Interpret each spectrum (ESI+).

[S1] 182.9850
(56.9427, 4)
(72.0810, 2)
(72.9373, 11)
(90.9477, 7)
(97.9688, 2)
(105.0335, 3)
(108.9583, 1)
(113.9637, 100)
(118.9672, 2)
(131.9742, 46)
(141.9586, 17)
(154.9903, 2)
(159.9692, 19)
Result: Reads as inorganic or metal-containing ion. Observed at 3.8 min.

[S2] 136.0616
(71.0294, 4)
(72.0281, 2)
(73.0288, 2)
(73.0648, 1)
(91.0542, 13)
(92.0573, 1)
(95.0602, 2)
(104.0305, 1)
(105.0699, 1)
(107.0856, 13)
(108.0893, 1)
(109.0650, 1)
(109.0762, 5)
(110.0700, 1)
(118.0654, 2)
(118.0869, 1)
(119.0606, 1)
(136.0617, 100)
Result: Tentative composition C5H6N5+. This scan alone may not settle the call. Observed at 3.8 min.

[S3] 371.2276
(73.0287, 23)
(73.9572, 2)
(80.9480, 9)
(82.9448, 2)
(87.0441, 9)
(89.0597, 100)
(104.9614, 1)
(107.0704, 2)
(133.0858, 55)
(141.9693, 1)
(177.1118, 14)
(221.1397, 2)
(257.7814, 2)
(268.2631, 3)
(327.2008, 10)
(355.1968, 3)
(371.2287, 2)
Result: Likely Octaethylene glycol, OCCOCCOCCOCCOCCOCCOCCOCCO (C16H34O9, [M+H]+). Class: Organooxygen compounds. Observed at 3.8 min.
Structure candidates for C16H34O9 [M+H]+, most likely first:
- 0.90 Octaethylene glycol, OCCOCCOCCOCCOCCOCCOCCOCCO
- 0.10 not listed

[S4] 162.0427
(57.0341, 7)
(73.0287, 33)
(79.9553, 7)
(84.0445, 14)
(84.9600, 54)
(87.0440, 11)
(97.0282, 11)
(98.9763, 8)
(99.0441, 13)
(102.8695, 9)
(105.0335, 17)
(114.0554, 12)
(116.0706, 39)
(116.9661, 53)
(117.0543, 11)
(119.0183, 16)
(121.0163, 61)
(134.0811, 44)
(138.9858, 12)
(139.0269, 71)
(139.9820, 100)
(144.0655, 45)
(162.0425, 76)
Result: Tentative composition C6H9KN3+. Another ion of the same compound would help confirm this. Much of the strong signal is not assigned to this ion. Observed at 3.7 min.

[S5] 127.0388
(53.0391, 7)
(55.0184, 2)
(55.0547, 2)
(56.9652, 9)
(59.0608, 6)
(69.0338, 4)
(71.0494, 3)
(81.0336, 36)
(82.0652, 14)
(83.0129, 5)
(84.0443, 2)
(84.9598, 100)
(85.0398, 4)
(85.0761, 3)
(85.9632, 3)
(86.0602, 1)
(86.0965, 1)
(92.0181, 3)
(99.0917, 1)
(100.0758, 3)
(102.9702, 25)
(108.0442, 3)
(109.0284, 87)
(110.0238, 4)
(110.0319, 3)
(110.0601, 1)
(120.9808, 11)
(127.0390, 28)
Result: Precursor loses H2O to 109.0284, CH2O2 to 81.0336. Composition C6H7O3+; not identified further. Observed at 3.8 min.

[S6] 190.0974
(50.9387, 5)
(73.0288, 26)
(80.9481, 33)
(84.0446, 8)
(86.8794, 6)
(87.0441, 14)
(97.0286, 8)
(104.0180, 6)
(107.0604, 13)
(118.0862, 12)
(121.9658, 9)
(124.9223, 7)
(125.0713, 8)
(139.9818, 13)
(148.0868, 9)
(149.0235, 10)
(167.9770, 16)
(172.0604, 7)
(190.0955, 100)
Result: Precursor loses C2H2O to 148.0868. Fragments with one fitting formula: 148.0868 C8H10N3+, 125.0713 C6H9N2O+, 107.0604 C6H7N2+, 84.0446 C4H6NO+. No confident formula. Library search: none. Observed at 3.7 min.

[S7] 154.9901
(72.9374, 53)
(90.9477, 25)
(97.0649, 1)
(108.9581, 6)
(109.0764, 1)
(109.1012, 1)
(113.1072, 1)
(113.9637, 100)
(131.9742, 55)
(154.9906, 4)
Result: Reads as inorganic or metal-containing ion. Observed at 3.8 min.

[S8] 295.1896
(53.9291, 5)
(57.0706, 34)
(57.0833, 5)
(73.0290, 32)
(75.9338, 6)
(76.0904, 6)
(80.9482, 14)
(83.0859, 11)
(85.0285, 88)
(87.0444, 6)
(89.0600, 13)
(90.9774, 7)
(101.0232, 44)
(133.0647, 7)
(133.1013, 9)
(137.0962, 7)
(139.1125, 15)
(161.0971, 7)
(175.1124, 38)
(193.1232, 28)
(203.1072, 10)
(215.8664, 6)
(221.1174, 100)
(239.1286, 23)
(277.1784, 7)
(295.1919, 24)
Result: Precursor loses C4H8 to 239.1286. Ion C17H27O4+, likely [M+H]+ of C17H26O4; structure open. Observed at 3.8 min.

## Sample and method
MS platform: Q Exactive
Sample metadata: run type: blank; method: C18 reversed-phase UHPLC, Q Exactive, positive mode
Dataset: EMP 500 Metabolomics
Tags: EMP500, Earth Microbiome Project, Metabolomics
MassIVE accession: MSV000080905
